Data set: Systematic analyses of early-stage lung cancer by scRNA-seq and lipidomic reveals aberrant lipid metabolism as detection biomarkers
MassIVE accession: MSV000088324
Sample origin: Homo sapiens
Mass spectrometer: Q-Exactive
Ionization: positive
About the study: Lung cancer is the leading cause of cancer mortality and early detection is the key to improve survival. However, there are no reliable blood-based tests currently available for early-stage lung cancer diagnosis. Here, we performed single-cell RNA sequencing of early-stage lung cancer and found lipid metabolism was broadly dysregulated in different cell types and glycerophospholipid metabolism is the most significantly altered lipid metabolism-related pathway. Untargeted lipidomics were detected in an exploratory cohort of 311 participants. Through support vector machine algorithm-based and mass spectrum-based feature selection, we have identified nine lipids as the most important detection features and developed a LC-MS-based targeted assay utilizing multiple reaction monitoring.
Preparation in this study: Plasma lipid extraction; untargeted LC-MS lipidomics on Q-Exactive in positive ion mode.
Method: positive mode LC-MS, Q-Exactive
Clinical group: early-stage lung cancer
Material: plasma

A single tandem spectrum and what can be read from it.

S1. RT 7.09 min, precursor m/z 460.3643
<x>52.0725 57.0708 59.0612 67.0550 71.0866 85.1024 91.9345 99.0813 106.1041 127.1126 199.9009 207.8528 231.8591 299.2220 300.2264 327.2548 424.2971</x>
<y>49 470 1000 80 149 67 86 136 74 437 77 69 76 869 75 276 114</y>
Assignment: Ion formula C25H50NO6+; adduct and structure open.
Peak assignments: m/z 327.2548 C19H35O4+ | m/z 299.2220 C17H31O4+ | m/z 127.1126 C8H15O+ | m/z 99.0813 C6H11O+ | m/z 85.1024 C6H13+ | m/z 71.0866 C5H11+ | m/z 67.0550 C5H7+ | m/z 57.0708 C4H9+
